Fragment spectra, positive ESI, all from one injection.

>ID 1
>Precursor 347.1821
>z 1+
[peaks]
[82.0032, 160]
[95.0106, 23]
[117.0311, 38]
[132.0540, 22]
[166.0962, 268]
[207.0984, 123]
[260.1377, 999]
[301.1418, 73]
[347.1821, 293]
Ion formula probably C20H27O5+. A better scan would help confirm this. Some main peaks are unassigned, so the spectrum may be mixed. Retention time: 197 s.

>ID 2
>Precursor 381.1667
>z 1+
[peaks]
[56.9654, 233]
[93.0700, 43] "C7H9+"
[95.0495, 41] "C6H7O+"
[109.0648, 40] "C7H9O+"
[167.0011, 49]
[174.9893, 59]
[185.0474, 62]
[199.0631, 49]
[203.0583, 37]
[207.0973, 51]
[211.0630, 34]
[213.0785, 53] "C10H13O5+"
[217.0744, 58]
[223.0723, 419] "C10H16KO3+"
[229.0742, 423]
[241.0740, 47]
[247.0842, 196]
[259.0842, 40]
[335.1242, 999] "C16H24KO5+"
[347.1605, 44]
[363.1502, 38]
[381.1674, 475] "C18H30KO6+ precursor"
Likely formula C18H30O6 ([M+K]+, ion C18H30KO6+). Another ion of the same compound would help confirm this. Confidence 0.88. Retention time: 198 s.

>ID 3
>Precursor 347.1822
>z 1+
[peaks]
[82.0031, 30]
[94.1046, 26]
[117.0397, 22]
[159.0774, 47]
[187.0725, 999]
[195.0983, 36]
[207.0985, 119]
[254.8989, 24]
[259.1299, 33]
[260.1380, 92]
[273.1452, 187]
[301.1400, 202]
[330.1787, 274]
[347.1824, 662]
Ion formula probably C20H27O5+. A better scan would help confirm this. Some main peaks are unassigned, so the spectrum may be mixed. Retention time: 200 s.

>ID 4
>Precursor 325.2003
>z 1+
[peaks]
[55.0550, 194] "C4H7+"
[57.0343, 364] "C3H5O+"
[67.0549, 320] "C5H7+"
[79.0548, 420] "C6H7+"
[81.0704, 299] "C6H9+"
[91.0546, 317] "C7H7+"
[93.0702, 221] "C7H9+"
[95.0494, 181] "C6H7O+"
[105.0701, 327] "C8H9+"
[107.0494, 361] "C7H7O+"
[107.0859, 202] "C8H11+"
[117.0702, 218] "C9H9+"
[119.0856, 386] "C9H11+"
[131.0856, 188] "C10H11+"
[135.0804, 227] "C9H11O+"
[137.0958, 189] "C9H13O+"
[145.1009, 227] "C11H13+"
[147.0800, 245] "C10H11O+"
[217.1582, 285] "C15H21O+"
[233.1529, 262] "C15H21O2+"
[273.1841, 337]
[291.1947, 999]
Ion formula C18H29O5+; adduct and structure open. Confidence 0.99. Retention time: 200 s.

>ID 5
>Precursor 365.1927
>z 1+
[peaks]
[95.0858, 27]
[126.0524, 136]
[164.0804, 21]
[205.0825, 46] "C10H14NaO3+"
[207.0986, 999] "C10H16NaO3+"
[240.2323, 132]
[261.1463, 21]
[262.2136, 140]
[307.2715, 236]
[319.1508, 285] "C16H24NaO5+"
[331.1870, 26]
[365.1980, 221] "C18H30NaO6+ precursor"
Ion formula probably C18H30NaO6+. A better scan would help confirm this. Confidence 0.86. Retention time: 201 s.

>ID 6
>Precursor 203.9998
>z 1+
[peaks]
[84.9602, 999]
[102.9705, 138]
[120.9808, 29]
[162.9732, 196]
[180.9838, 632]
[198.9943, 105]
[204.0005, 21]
Reads as inorganic or metal-containing ion. Confidence 0.80. Retention time: 201 s.

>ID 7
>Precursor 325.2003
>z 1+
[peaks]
[55.0550, 316] "C4H7+"
[67.0549, 398] "C5H7+"
[79.0548, 574] "C6H7+"
[81.0704, 489] "C6H9+"
[83.0860, 436] "C6H11+"
[91.0549, 410] "C7H7+"
[93.0703, 335] "C7H9+"
[95.0496, 262] "C6H7O+"
[97.1015, 571] "C7H13+"
[107.0493, 429] "C7H7O+"
[107.0856, 466] "C8H11+"
[119.0855, 440] "C9H11+"
[121.0647, 265] "C8H9O+"
[125.0959, 690] "C8H13O+"
[131.0854, 280] "C10H11+"
[135.0804, 327] "C9H11O+"
[137.0959, 302] "C9H13O+"
[189.1119, 528] "C9H17O4+"
[233.1534, 280] "C15H21O2+"
[273.1840, 442]
[291.1946, 999]
[307.1904, 340] "C18H27O4+"
Ion formula C18H29O5+; adduct and structure open. Confidence 0.99. Retention time: 203 s.

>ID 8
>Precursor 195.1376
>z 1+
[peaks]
[67.0550, 492] "C5H7+"
[69.0705, 149] "C5H9+"
[79.0548, 265] "C6H7+"
[81.0704, 694] "C6H9+"
[83.0496, 186] "C5H7O+"
[83.0862, 100] "C6H11+"
[91.0546, 154] "C7H7+"
[93.0702, 528] "C7H9+"
[95.0858, 346] "C7H11+"
[97.0652, 111] "C6H9O+"
[107.0856, 236] "C8H11+"
[111.0803, 88] "C7H11O+"
[117.0698, 115] "C9H9+"
[121.1012, 118] "C9H13+"
[131.0852, 139] "C10H11+"
[133.1010, 164] "C10H13+"
[135.1167, 223] "C10H15+"
[149.1323, 262] "C11H17+"
[159.1166, 204] "C12H15+"
[163.0386, 999]
[177.1267, 139] "C12H17O+"
[195.1376, 276] "C12H19O2+ precursor"
Ion formula C12H19O2+; adduct and structure open. Confidence 1.00. Retention time: 205 s.

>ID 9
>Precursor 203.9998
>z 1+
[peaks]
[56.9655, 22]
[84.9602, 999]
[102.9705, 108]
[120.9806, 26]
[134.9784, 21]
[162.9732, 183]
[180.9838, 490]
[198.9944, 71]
Reads as inorganic or metal-containing ion. Confidence 0.80. Retention time: 206 s.

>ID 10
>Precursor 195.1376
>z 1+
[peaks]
[67.0550, 658] "C5H7+"
[69.0706, 183] "C5H9+"
[79.0548, 396] "C6H7+"
[81.0704, 952] "C6H9+"
[83.0496, 226] "C5H7O+"
[83.0861, 137] "C6H11+"
[91.0547, 194] "C7H7+"
[93.0703, 694] "C7H9+"
[95.0495, 132] "C6H7O+"
[95.0859, 377] "C7H11+"
[97.0653, 150] "C6H9O+"
[107.0858, 318] "C8H11+"
[117.0701, 144] "C9H9+"
[121.1013, 146] "C9H13+"
[131.0854, 169] "C10H11+"
[133.1010, 189] "C10H13+"
[135.1167, 305] "C10H15+"
[149.1324, 300] "C11H17+"
[159.1166, 290] "C12H15+"
[163.0387, 999]
[177.1269, 145] "C12H17O+"
[195.1377, 466] "C12H19O2+ precursor"
Ion formula C12H19O2+; adduct and structure open. Confidence 1.00. Retention time: 209 s.

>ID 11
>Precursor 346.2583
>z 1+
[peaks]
[67.0549, 345] "C5H7+"
[71.0862, 683] "C5H11+"
[79.0548, 190] "C6H7+"
[81.0704, 250] "C6H9+"
[83.0860, 117] "C6H11+"
[91.0546, 137] "C7H7+"
[93.0702, 218] "C7H9+"
[95.0858, 149] "C7H11+"
[99.0807, 628] "C6H11O+"
[107.0858, 126] "C8H11+"
[109.1012, 123] "C8H13+"
[119.0856, 112] "C9H11+"
[121.1012, 123] "C9H13+"
[135.1167, 116] "C10H15+"
[145.1007, 156] "C11H13+"
[151.1114, 767] "C10H15O+"
[161.1324, 151] "C12H17+"
[163.1114, 449] "C11H15O+"
[179.1423, 103] "C12H19O+"
[259.2047, 169]
[277.2156, 999]
[295.2255, 129]
Ion formula C18H36NO5+; adduct and structure open. Another ion of the same compound would help confirm this. Confidence 0.94. Retention time: 211 s.

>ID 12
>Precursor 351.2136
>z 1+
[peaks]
[67.8827, 15]
[163.1090, 17] "C9H16NaO+"
[191.1043, 32] "C10H16NaO2+"
[207.0974, 139] "C10H16NaO3+"
[217.1208, 19] "C12H18NaO2+"
[222.1222, 30]
[233.1144, 77] "C12H18NaO3+"
[261.1400, 15]
[263.1251, 60] "C13H20NaO4+"
[316.1991, 28]
[317.2082, 182]
[319.9984, 16]
[333.2035, 67] "C18H30NaO4+"
[351.2135, 999] "C18H32NaO5+ precursor"
Likely formula C18H32O5 ([M+Na]+, ion C18H32NaO5+). Confidence 0.89. Retention time: 211 s.

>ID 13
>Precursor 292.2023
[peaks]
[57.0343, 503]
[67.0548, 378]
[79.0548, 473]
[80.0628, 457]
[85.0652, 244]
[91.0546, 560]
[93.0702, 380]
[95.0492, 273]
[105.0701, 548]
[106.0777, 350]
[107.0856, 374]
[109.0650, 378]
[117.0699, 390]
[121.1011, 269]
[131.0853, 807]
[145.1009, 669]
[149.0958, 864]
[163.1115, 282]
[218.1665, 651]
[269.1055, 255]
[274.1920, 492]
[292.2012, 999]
Ion formula probably C18H27O3+. What was isolated is the M+1 isotope of that ion. Confidence 0.72. Retention time: 213 s.

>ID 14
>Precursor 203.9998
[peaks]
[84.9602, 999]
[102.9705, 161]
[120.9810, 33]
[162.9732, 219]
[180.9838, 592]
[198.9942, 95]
Reads as inorganic or metal-containing ion. Confidence 0.80. Retention time: 214 s.

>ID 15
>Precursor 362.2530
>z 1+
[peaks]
[55.0551, 999] "C4H7+"
[57.0343, 369] "C3H5O+"
[67.0549, 984] "C5H7+"
[69.0706, 309] "C5H9+"
[71.0499, 351] "C4H7O+"
[79.0548, 538] "C6H7+"
[81.0341, 364] "C5H5O+"
[81.0705, 527] "C6H9+"
[83.0497, 258] "C5H7O+"
[83.0861, 314] "C6H11+"
[85.0288, 155] "C4H5O2+"
[91.0547, 618] "C7H7+"
[93.0703, 555] "C7H9+"
[95.0859, 611] "C7H11+"
[105.0699, 206] "C8H9+"
[107.0859, 200] "C8H11+"
[109.1015, 284] "C8H13+"
[111.0805, 209] "C7H11O+"
[119.0854, 248] "C9H11+"
[121.1011, 259] "C9H13+"
[139.1116, 178] "C9H15O+"
[284.0342, 162]
Likely formula C18H32O6 ([M+NH4]+, ion C18H36NO6+). Confidence 0.79. Retention time: 217 s.

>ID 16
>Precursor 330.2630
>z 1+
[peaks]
[55.0550, 141] "C4H7+"
[67.0549, 125] "C5H7+"
[69.0340, 53] "C4H5O+"
[69.0704, 52] "C5H9+"
[71.0862, 92] "C5H11+"
[79.0546, 57] "C6H7+"
[81.0704, 112] "C6H9+"
[83.0860, 239] "C6H11+"
[93.0700, 56] "C7H9+"
[97.1015, 750] "C7H13+"
[99.0806, 68] "C6H11O+"
[107.0856, 214] "C8H11+"
[109.1010, 54] "C8H13+"
[125.0959, 795] "C8H13O+"
[135.0800, 63] "C9H11O+"
[143.1063, 54] "C8H15O2+"
[153.0906, 49] "C9H13O2+"
[171.1013, 149] "C9H15O3+"
[189.1116, 999] "C9H17O4+"
[259.2047, 28]
[277.2152, 580] "C18H29O2+"
[295.2258, 510] "C18H31O3+"
Likely formula C18H32O4 ([M+NH4]+, ion C18H36NO4+). A better scan would help confirm this. Confidence 0.90. Retention time: 218 s.

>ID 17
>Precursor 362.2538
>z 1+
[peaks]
[55.0550, 582] "C4H7+"
[57.0343, 355] "C3H5O+"
[67.0549, 999] "C5H7+"
[69.0706, 290] "C5H9+"
[71.0498, 277] "C4H7O+"
[79.0548, 592] "C6H7+"
[81.0340, 279] "C5H5O+"
[81.0704, 548] "C6H9+"
[83.0496, 224] "C5H7O+"
[83.0859, 330] "C6H11+"
[91.0546, 560] "C7H7+"
[93.0702, 619] "C7H9+"
[95.0858, 567] "C7H11+"
[97.1015, 223] "C7H13+"
[105.0700, 200] "C8H9+"
[107.0858, 185] "C8H11+"
[109.1012, 235] "C8H13+"
[119.0855, 342] "C9H11+"
[121.1012, 309] "C9H13+"
[125.0959, 268] "C8H13O+"
[277.2157, 180]
[294.2179, 235]
Likely formula C18H32O6 ([M+NH4]+, ion C18H36NO6+). Confidence 0.79. Retention time: 219 s.

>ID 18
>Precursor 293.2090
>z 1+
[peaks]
[55.0548, 299] "C4H7+"
[67.0547, 512] "C5H7+"
[79.0544, 287] "C6H7+"
[81.0701, 412] "C6H9+"
[83.0857, 260] "C6H11+"
[91.0543, 240] "C7H7+"
[93.0698, 311] "C7H9+"
[95.0492, 396] "C6H7O+"
[95.0855, 399] "C7H11+"
[99.0802, 192] "C6H11O+"
[105.0697, 268] "C8H9+"
[107.0853, 423] "C8H11+"
[109.1011, 194] "C8H13+"
[119.0852, 248] "C9H11+"
[133.1005, 237] "C10H13+"
[149.0950, 240] "C10H13O+"
[151.1108, 260] "C10H15O+"
[163.1109, 210] "C11H15O+"
[177.1270, 266] "C12H17O+"
[229.0730, 209]
[275.1992, 999] "C18H27O2+"
[293.2090, 805] "C18H29O3+ precursor"
Ion formula C18H29O3+; adduct and structure open. A better scan would help confirm this. Confidence 0.96. Retention time: 221 s.

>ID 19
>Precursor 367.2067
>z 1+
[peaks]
[135.0772, 31]
[205.1182, 61] "C11H18NaO2+"
[207.0978, 999] "C10H16NaO3+"
[221.1131, 170] "C11H18NaO3+"
[333.2019, 224]
[367.2066, 765] "C18H32NaO6+ precursor"
Ion formula probably C18H32NaO6+. Confidence 0.60. Retention time: 221 s.
Ranked candidates for C18H32O6 [M+Na]+: CCCCCC(OO)C1CC(C=CCCCCCCC(=O)O)OO1 (in silico) (14%); other (86%)

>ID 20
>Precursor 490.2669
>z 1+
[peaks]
[91.0542, 148] "C7H7+"
[105.0332, 939] "C7H5O+"
[117.0694, 380] "C9H9+"
[134.0956, 265] "C9H12N+"
[152.1058, 29]
[177.0896, 93]
[194.1163, 999] "C11H16NO2+"
[224.1055, 399]
[252.0998, 135]
[445.2095, 128] "C27H29N2O4+"
Ion formula probably C29H36N3O4+. Confidence 0.80. Retention time: 222 s.

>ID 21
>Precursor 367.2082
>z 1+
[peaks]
[108.0290, 24]
[135.0779, 34]
[200.7603, 30]
[207.0979, 999] "C10H16NaO3+"
[221.1137, 149] "C11H18NaO3+"
[279.1198, 37]
[333.2005, 243]
[367.2072, 901] "C18H32NaO6+ precursor"
Ion formula probably C18H32NaO6+. Confidence 0.60. Retention time: 224 s.
Ranked candidates for C18H32O6 [M+Na]+: CCCCCC(OO)C1CC(C=CCCCCCCC(=O)O)OO1 (in silico) (14%); other (86%)

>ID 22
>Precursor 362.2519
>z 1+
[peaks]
[55.0550, 746] "C4H7+"
[57.0344, 407] "C3H5O+"
[67.0550, 999] "C5H7+"
[69.0705, 278] "C5H9+"
[71.0498, 313] "C4H7O+"
[79.0549, 636] "C6H7+"
[81.0340, 368] "C5H5O+"
[81.0704, 591] "C6H9+"
[83.0496, 281] "C5H7O+"
[83.0860, 340] "C6H11+"
[91.0547, 587] "C7H7+"
[93.0703, 729] "C7H9+"
[95.0859, 691] "C7H11+"
[105.0700, 140] "C8H9+"
[107.0858, 285] "C8H11+"
[109.1012, 272] "C8H13+"
[119.0858, 269] "C9H11+"
[121.1009, 318] "C9H13+"
[139.1116, 140] "C9H15O+"
[167.1060, 138] "C10H15O2+"
[229.1434, 123] "C12H21O4+"
[277.2158, 334]
Likely formula C18H32O6 ([M+NH4]+, ion C18H36NO6+). Confidence 0.79. Retention time: 224 s.

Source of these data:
Source: Ficus exasperata
MS platform: Q Exactive
This injection: extract: ethyl acetate (100%); method: Q Exactive, reverse phase C18, ESI positive; material: leaves
Title: sdiv ecometabolomics toydataset
Keywords: ecometabolomics
Accession: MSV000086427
